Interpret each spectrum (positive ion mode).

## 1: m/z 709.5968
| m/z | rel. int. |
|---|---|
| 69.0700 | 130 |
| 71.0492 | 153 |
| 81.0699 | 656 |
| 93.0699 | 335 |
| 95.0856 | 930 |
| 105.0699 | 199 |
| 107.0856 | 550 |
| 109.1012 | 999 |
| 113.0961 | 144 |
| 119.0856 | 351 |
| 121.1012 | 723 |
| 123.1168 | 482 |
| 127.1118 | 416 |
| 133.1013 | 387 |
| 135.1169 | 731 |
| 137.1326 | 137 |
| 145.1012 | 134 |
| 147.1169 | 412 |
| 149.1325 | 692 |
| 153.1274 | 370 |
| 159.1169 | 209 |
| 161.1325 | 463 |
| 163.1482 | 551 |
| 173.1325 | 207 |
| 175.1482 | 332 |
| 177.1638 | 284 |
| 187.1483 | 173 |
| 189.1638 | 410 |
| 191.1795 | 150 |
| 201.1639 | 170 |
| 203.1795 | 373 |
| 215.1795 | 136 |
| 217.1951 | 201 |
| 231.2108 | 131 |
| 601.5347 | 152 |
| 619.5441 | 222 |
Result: Tentative formulas, best first: C43H81O7+ (score 0.79, explains 100%). The first would be C43H80O7 as [M+H]+. Under C43H81O7+: peaks explained: 619.5441 C43H71O2+, 231.2108 C17H27+, 217.1951 C16H25+, 215.1795 C16H23+, 203.1795 C15H23+, 201.1639 C15H21+, 191.1795 C14H23+, 189.1638 C14H21+, 187.1483 C14H19+, 177.1638 C13H21+, 175.1482 C13H19+, 173.1325 C13H17+, 163.1482 C12H19+, 161.1325 C12H17+, 159.1169 C12H15+, 153.1274 C10H17O+, 149.1325 C11H17+, 145.1012 C11H13+, 137.1326 C10H17+, 127.1118 C8H15O+, 119.0856 C9H11+, 113.0961 C7H13O+, 109.1012 C8H13+, 107.0856 C8H11+, 105.0699 C8H9+, 95.0856 C7H11+, 93.0699 C7H9+, 81.0699 C6H9+, 71.0492 C4H7O+, 69.0700 C5H9+. Retention time: 5.1 min.

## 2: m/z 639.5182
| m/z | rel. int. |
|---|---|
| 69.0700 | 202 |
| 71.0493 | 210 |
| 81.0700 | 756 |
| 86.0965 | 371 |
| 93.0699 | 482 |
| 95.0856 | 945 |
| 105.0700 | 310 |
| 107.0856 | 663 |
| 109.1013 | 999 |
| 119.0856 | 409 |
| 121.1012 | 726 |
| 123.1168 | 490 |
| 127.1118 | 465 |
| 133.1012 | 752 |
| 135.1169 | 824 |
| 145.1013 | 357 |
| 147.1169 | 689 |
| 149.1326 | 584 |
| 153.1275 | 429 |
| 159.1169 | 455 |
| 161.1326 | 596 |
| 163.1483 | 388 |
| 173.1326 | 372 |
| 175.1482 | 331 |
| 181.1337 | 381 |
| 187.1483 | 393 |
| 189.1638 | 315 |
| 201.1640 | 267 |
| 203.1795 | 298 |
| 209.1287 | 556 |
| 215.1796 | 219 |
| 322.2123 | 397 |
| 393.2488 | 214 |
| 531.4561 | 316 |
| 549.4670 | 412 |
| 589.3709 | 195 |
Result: Low-mass fragments fit 173.1326 C13H17+, 163.1483 C12H19+, 161.1326 C12H17+, 159.1169 C12H15+, 153.1275 C10H17O+, 149.1326 C11H17+, 145.1013 C11H13+, 127.1118 C8H15O+, 119.0856 C9H11+, 109.1013 C8H13+, 107.0856 C8H11+, 105.0700 C8H9+, 95.0856 C7H11+, 93.0699 C7H9+, 86.0965 C5H12N+, 81.0700 C6H9+, 71.0493 C4H7O+, 69.0700 C5H9+. Retention time: 5.1 min.

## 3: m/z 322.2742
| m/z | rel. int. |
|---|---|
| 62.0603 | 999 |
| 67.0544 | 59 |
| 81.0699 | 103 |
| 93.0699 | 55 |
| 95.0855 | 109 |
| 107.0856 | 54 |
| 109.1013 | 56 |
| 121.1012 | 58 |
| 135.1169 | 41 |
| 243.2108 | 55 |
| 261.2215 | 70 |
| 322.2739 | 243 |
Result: A weak lead: NAE 18:3, C20H35NO2, [M+H]+. Retention time: 4.9 min.
Assigned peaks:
62.0603 C2H8NO+
67.0544 C5H7+
81.0699 C6H9+
93.0699 C7H9+
95.0855 C7H11+
107.0856 C8H11+
109.1013 C8H13+
243.2108 C18H27+ (C2H9NO2 lost)
261.2215 C18H29O+ (C2H7NO lost)
322.2739 precursor

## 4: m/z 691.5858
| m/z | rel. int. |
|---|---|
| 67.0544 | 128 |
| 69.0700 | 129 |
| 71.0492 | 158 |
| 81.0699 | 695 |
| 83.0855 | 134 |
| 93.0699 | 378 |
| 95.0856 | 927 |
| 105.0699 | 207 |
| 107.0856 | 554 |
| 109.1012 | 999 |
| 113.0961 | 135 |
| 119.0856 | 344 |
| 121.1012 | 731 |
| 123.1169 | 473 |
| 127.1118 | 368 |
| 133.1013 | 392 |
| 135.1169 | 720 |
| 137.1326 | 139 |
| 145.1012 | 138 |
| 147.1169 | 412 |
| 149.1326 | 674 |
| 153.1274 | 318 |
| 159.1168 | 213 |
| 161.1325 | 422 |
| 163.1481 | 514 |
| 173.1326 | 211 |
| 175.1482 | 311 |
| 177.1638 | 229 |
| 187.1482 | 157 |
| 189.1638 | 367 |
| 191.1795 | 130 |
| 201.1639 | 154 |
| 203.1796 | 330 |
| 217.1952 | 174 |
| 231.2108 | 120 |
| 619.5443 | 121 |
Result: Tentative formulas, best first: C43H79O6+ (score 0.56, explains 100%). The first would be C43H78O6 as [M+H]+. Under C43H79O6+: fragments: 619.5443 C43H71O2+, 231.2108 C17H27+, 217.1952 C16H25+, 203.1796 C15H23+, 201.1639 C15H21+, 191.1795 C14H23+, 189.1638 C14H21+, 187.1482 C14H19+, 177.1638 C13H21+, 175.1482 C13H19+, 173.1326 C13H17+, 163.1481 C12H19+, 161.1325 C12H17+, 159.1168 C12H15+, 153.1274 C10H17O+, 149.1326 C11H17+, 145.1012 C11H13+, 137.1326 C10H17+, 127.1118 C8H15O+, 119.0856 C9H11+, 113.0961 C7H13O+, 109.1012 C8H13+, 107.0856 C8H11+, 105.0699 C8H9+, 95.0856 C7H11+, 93.0699 C7H9+, 83.0855 C6H11+, 81.0699 C6H9+, 71.0492 C4H7O+, 69.0700 C5H9+, 67.0544 C5H7+. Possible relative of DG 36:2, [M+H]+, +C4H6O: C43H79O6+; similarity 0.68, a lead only. Retention time: 5.1 min.

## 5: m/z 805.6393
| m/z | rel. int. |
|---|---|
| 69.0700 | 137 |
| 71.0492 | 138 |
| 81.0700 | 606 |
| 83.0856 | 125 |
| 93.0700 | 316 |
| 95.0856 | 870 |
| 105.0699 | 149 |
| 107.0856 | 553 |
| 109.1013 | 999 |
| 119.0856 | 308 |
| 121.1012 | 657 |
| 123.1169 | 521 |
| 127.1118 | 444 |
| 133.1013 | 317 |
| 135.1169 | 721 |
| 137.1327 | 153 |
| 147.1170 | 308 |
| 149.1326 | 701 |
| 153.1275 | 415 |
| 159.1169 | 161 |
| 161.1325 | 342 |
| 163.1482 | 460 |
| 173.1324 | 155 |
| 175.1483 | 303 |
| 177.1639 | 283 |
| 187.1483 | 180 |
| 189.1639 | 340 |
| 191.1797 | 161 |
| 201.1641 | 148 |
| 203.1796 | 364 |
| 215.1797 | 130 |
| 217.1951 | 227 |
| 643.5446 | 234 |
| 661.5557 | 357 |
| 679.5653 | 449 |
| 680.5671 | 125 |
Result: Low-mass fragments fit 173.1324 C13H17+, 163.1482 C12H19+, 161.1325 C12H17+, 159.1169 C12H15+, 153.1275 C10H17O+, 149.1326 C11H17+, 137.1327 C10H17+, 127.1118 C8H15O+, 119.0856 C9H11+, 109.1013 C8H13+, 107.0856 C8H11+, 105.0699 C8H9+, 95.0856 C7H11+, 93.0700 C7H9+, 83.0856 C6H11+, 81.0700 C6H9+, 71.0492 C4H7O+, 69.0700 C5H9+. Retention time: 4.8 min.

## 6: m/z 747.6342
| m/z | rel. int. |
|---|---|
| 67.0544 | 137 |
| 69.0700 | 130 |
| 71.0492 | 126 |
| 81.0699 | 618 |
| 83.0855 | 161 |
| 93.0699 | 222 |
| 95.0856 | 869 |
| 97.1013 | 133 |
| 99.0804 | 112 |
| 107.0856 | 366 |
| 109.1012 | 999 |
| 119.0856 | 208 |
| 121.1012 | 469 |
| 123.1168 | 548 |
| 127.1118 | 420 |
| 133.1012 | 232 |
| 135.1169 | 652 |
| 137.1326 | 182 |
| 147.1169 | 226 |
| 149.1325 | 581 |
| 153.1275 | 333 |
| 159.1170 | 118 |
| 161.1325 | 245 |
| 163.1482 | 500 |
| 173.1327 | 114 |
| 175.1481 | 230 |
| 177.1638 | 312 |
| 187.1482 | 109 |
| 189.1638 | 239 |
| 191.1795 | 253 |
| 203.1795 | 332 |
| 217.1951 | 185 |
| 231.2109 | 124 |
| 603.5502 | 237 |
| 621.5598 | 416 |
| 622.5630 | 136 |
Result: Low-mass fragments fit 173.1327 C13H17+, 163.1482 C12H19+, 161.1325 C12H17+, 159.1170 C12H15+, 153.1275 C10H17O+, 149.1325 C11H17+, 137.1326 C10H17+, 127.1118 C8H15O+, 119.0856 C9H11+, 109.1012 C8H13+, 107.0856 C8H11+, 99.0804 C6H11O+, 97.1013 C7H13+, 95.0856 C7H11+, 93.0699 C7H9+, 83.0855 C6H11+, 81.0699 C6H9+, 71.0492 C4H7O+, 69.0700 C5H9+, 67.0544 C5H7+. Retention time: 5.0 min.

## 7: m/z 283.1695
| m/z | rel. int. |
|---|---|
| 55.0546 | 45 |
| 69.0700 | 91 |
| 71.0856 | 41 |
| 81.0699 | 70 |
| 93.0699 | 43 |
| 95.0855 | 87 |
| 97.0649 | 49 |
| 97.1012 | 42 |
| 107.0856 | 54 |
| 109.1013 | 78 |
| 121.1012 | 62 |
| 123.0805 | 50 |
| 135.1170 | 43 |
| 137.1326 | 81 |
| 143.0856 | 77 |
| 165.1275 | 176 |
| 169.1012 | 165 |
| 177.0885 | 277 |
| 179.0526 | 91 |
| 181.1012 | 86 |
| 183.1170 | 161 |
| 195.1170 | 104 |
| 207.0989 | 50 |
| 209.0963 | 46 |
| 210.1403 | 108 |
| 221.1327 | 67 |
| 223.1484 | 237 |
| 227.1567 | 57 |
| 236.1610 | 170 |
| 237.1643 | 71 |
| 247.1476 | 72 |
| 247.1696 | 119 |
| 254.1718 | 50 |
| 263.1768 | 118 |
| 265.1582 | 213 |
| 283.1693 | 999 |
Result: Tentative composition C19H23O2+. Retention time: 4.8 min.
Assigned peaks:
55.0546 C4H7+
69.0700 C5H9+
71.0856 C5H11+
81.0699 C6H9+
93.0699 C7H9+
95.0855 C7H11+
97.0649 C6H9O+
97.1012 C7H13+
107.0856 C8H11+
109.1013 C8H13+
123.0805 C8H11O+
137.1326 C10H17+
143.0856 C11H11+
165.1275 C11H17O+
169.1012 C13H13+
181.1012 C14H13+
183.1170 C14H15+
195.1170 C15H15+ (C4H8O2 lost)
209.0963 C15H13O+ (C4H10O lost)
210.1403 C16H18+•
221.1327 C17H17+ (C2H6O2 lost)
223.1484 C17H19+ (C2H4O2 lost)
247.1476 C19H19+ (2 H2O lost)
265.1582 C19H21O+ (H2O lost)
283.1693 precursor

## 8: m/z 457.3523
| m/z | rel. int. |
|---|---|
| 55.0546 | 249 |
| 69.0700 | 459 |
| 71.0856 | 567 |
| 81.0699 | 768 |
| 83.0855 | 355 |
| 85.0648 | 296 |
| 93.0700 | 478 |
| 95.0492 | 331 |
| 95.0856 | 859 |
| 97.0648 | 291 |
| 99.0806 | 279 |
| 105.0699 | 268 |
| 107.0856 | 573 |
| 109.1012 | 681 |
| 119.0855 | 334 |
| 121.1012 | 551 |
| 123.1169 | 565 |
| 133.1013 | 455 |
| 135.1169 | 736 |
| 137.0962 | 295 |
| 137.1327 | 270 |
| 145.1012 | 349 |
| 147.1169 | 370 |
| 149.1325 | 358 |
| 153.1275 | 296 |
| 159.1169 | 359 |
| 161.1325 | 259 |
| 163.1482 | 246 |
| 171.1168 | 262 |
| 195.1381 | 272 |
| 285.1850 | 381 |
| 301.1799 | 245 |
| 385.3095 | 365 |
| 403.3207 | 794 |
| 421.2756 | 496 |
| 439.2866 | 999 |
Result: Neutral losses: 3 H2O to 403.3207. Low-mass fragments fit 171.1168 C13H15+, 163.1482 C12H19+, 161.1325 C12H17+, 159.1169 C12H15+, 153.1275 C10H17O+, 149.1325 C11H17+, 145.1012 C11H13+, 137.1327 C10H17+, 137.0962 C9H13O+, 119.0855 C9H11+, 109.1012 C8H13+, 107.0856 C8H11+, 105.0699 C8H9+, 99.0806 C6H11O+, 97.0648 C6H9O+, 95.0856 C7H11+, 95.0492 C6H7O+, 93.0700 C7H9+, 85.0648 C5H9O+, 83.0855 C6H11+, 81.0699 C6H9+, 71.0856 C5H11+, 69.0700 C5H9+, 55.0546 C4H7+. Retention time: 4.9 min.

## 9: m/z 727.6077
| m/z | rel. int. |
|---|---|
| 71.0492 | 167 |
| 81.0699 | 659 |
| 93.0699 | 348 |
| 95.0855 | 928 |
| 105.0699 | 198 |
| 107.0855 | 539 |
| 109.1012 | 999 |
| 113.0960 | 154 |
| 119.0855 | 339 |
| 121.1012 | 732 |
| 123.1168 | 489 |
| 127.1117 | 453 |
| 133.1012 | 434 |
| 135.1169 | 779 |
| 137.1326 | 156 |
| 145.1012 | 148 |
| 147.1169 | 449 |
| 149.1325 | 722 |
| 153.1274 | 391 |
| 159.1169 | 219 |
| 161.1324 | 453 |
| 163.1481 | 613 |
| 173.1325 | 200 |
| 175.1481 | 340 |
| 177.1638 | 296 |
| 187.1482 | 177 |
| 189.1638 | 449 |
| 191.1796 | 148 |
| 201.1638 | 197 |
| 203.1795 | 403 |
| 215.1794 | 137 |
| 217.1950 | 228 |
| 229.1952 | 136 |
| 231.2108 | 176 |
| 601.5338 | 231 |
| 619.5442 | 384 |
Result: Tentative formulas, best first: C43H83O8+ (score 0.87, explains 96%). The first would be C43H82O8 as [M+H]+. Under C43H83O8+: fragment formulas: 231.2108 C17H27+, 229.1952 C17H25+, 217.1950 C16H25+, 215.1794 C16H23+, 203.1795 C15H23+, 201.1638 C15H21+, 191.1796 C14H23+, 189.1638 C14H21+, 187.1482 C14H19+, 177.1638 C13H21+, 175.1481 C13H19+, 173.1325 C13H17+, 163.1481 C12H19+, 161.1324 C12H17+, 159.1169 C12H15+, 153.1274 C10H17O+, 149.1325 C11H17+, 145.1012 C11H13+, 137.1326 C10H17+, 127.1117 C8H15O+, 119.0855 C9H11+, 113.0960 C7H13O+, 109.1012 C8H13+, 107.0855 C8H11+, 105.0699 C8H9+, 95.0855 C7H11+, 93.0699 C7H9+, 81.0699 C6H9+, 71.0492 C4H7O+. Retention time: 5.1 min.

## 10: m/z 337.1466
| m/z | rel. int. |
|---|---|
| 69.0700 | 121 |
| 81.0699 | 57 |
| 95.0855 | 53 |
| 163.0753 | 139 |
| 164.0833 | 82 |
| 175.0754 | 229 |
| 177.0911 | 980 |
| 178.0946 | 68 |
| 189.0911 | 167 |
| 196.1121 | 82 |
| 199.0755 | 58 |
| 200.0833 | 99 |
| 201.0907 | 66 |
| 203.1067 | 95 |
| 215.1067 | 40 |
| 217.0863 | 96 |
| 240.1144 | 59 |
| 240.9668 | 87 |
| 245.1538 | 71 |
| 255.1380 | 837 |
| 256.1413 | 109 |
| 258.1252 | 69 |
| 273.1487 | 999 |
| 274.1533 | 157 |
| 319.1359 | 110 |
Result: Neutral losses: H2O to 319.1359. Low-mass fragments fit 95.0855 C7H11+, 81.0699 C6H9+, 69.0700 C5H9+. Tentative formulas, best first: C18H25O4S+ (score 0.36, explains 81%). Retention time: 4.8 min.

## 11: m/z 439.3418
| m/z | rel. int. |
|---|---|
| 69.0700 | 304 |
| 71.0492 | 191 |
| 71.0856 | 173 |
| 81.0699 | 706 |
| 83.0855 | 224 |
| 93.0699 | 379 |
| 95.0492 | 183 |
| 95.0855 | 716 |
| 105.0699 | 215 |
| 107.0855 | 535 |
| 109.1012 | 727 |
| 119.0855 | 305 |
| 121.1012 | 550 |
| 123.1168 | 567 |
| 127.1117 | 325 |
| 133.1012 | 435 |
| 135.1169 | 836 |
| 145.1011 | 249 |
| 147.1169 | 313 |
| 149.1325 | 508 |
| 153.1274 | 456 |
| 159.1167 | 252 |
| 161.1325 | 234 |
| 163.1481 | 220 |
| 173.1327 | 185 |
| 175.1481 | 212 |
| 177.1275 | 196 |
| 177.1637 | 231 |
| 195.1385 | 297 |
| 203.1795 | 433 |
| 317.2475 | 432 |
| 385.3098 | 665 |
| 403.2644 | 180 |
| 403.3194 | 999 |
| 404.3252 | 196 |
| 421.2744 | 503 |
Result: Tentative composition C26H47O5+. Another ion of the same compound would help confirm this. Retention time: 4.9 min.
Assigned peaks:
69.0700 C5H9+
71.0492 C4H7O+
71.0856 C5H11+
81.0699 C6H9+
83.0855 C6H11+
93.0699 C7H9+
95.0492 C6H7O+
95.0855 C7H11+
105.0699 C8H9+
107.0855 C8H11+
109.1012 C8H13+
119.0855 C9H11+
127.1117 C8H15O+
145.1011 C11H13+
149.1325 C11H17+
153.1274 C10H17O+
159.1167 C12H15+
161.1325 C12H17+
163.1481 C12H19+
173.1327 C13H17+
175.1481 C13H19+
177.1275 C12H17O+
177.1637 C13H21+
195.1385 C12H19O2+
203.1795 C15H23+
385.3098 C26H41O2+ (3 H2O lost)
403.3194 C26H43O3+ (2 H2O lost)

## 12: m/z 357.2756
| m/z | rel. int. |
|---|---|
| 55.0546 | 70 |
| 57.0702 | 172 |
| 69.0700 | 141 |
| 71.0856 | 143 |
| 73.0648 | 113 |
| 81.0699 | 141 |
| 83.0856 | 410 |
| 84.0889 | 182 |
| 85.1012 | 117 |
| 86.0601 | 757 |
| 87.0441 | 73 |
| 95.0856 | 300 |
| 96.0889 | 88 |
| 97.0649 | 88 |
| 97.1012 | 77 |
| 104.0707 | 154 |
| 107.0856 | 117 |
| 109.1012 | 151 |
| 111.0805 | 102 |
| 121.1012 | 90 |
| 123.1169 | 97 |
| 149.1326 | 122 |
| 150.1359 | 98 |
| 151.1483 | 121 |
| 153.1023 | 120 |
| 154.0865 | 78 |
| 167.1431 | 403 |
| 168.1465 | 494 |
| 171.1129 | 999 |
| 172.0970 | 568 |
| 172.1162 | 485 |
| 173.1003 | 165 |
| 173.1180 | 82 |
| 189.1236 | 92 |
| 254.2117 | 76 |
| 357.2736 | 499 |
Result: Low-mass fragments fit 172.0970 C8H14NO3+, 171.1129 C8H15N2O2+, 167.1431 C11H19O+, 154.0865 C8H12NO2+, 153.1023 C8H13N2O+, 151.1483 C11H19+, 149.1326 C11H17+, 111.0805 C7H11O+, 109.1012 C8H13+, 107.0856 C8H11+, 104.0707 C4H10NO2+, 97.1012 C7H13+, 97.0649 C6H9O+, 95.0856 C7H11+, 87.0441 C4H7O2+, 86.0601 C4H8NO+, 85.1012 C6H13+, 83.0856 C6H11+, 81.0699 C6H9+, 73.0648 C4H9O+, 71.0856 C5H11+, 69.0700 C5H9+, 57.0702 C4H9+, 55.0546 C4H7+. Tentative formulas, best first: C19H37N2O4+ (score 0.11, explains 79%). Retention time: 5.0 min.

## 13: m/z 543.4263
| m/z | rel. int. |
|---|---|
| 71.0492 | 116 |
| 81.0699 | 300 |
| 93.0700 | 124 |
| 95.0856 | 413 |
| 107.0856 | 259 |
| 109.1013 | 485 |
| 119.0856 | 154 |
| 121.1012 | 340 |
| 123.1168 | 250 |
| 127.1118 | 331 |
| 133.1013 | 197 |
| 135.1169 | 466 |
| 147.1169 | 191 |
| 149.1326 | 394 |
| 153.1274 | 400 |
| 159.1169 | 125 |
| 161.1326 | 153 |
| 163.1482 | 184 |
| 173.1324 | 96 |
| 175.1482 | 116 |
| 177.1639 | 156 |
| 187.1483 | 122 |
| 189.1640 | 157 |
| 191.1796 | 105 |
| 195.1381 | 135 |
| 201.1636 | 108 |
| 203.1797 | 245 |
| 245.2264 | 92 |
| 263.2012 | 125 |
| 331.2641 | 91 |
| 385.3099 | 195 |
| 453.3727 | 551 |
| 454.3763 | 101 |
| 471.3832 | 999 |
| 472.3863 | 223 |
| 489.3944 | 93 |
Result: Tentative formulas, best first: C31H59O7+ (score 0.77, explains 92%). The first would be C31H58O7 as [M+H]+. Under C31H59O7+: fragments: 489.3944 C31H53O4+, 471.3832 C31H51O3+, 453.3727 C31H49O2+, 263.2012 C17H27O2+, 245.2264 C18H29+, 203.1797 C15H23+, 201.1636 C15H21+, 195.1381 C12H19O2+, 191.1796 C14H23+, 189.1640 C14H21+, 187.1483 C14H19+, 177.1639 C13H21+, 175.1482 C13H19+, 173.1324 C13H17+, 163.1482 C12H19+, 161.1326 C12H17+, 159.1169 C12H15+, 153.1274 C10H17O+, 149.1326 C11H17+, 127.1118 C8H15O+, 119.0856 C9H11+, 109.1013 C8H13+, 107.0856 C8H11+, 95.0856 C7H11+, 93.0700 C7H9+, 81.0699 C6H9+, 71.0492 C4H7O+. Retention time: 5.0 min.

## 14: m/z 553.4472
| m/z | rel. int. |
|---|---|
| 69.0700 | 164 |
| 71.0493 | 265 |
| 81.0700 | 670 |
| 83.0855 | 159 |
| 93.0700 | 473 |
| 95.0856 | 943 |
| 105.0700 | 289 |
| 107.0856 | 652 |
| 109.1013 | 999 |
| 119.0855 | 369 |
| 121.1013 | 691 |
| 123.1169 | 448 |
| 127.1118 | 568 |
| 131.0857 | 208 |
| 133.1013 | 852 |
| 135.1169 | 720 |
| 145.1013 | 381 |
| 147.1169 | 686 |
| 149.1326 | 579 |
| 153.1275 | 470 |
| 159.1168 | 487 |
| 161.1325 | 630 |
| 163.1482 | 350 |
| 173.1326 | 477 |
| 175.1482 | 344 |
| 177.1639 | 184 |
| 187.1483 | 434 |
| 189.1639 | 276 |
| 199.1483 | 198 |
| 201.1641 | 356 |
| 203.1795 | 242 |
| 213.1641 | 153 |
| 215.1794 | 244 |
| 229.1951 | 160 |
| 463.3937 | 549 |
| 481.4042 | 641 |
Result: Tentative formulas, best first: C33H61O6+ (score 0.87, explains 100%). Under C33H61O6+: assigned ions: 481.4042 C33H53O2+, 463.3937 C33H51O+, 229.1951 C17H25+, 215.1794 C16H23+, 213.1641 C16H21+, 203.1795 C15H23+, 201.1641 C15H21+, 199.1483 C15H19+, 189.1639 C14H21+, 187.1483 C14H19+, 177.1639 C13H21+, 175.1482 C13H19+, 173.1326 C13H17+, 163.1482 C12H19+, 161.1325 C12H17+, 159.1168 C12H15+, 153.1275 C10H17O+, 149.1326 C11H17+, 145.1013 C11H13+, 131.0857 C10H11+, 127.1118 C8H15O+, 119.0855 C9H11+, 109.1013 C8H13+, 107.0856 C8H11+, 105.0700 C8H9+, 95.0856 C7H11+, 93.0700 C7H9+, 83.0855 C6H11+, 81.0700 C6H9+, 71.0493 C4H7O+, 69.0700 C5H9+. Retention time: 5.0 min.

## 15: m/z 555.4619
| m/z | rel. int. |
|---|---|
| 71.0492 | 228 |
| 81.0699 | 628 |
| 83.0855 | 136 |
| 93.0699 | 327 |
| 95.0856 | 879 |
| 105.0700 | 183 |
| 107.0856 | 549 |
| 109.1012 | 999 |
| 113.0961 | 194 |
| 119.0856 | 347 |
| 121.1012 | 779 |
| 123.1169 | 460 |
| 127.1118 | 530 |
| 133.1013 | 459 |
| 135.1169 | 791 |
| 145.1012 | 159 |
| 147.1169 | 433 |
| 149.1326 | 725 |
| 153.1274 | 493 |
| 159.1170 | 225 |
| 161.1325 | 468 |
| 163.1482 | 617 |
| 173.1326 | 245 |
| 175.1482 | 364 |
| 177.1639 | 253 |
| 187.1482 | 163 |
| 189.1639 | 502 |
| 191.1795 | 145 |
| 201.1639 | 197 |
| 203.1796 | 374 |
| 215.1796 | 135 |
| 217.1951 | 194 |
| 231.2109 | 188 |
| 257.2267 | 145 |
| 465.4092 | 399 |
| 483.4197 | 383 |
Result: Tentative formulas, best first: C33H63O6+ (score 0.88, explains 100%). The first would be C33H62O6 as [M+H]+. Under C33H63O6+: assigned ions: 483.4197 C33H55O2+, 465.4092 C33H53O+, 257.2267 C19H29+, 231.2109 C17H27+, 217.1951 C16H25+, 215.1796 C16H23+, 203.1796 C15H23+, 201.1639 C15H21+, 191.1795 C14H23+, 189.1639 C14H21+, 187.1482 C14H19+, 177.1639 C13H21+, 175.1482 C13H19+, 173.1326 C13H17+, 163.1482 C12H19+, 161.1325 C12H17+, 159.1170 C12H15+, 153.1274 C10H17O+, 149.1326 C11H17+, 145.1012 C11H13+, 127.1118 C8H15O+, 119.0856 C9H11+, 113.0961 C7H13O+, 109.1012 C8H13+, 107.0856 C8H11+, 105.0700 C8H9+, 95.0856 C7H11+, 93.0699 C7H9+, 83.0855 C6H11+, 81.0699 C6H9+, 71.0492 C4H7O+. Retention time: 4.8 min.

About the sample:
Organism or sample type: Alternaria
MS platform: Q Exactive
This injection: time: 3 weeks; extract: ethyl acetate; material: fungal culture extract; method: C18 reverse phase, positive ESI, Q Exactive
Project: Chemical and Genetic Fungal Diversity
Accession: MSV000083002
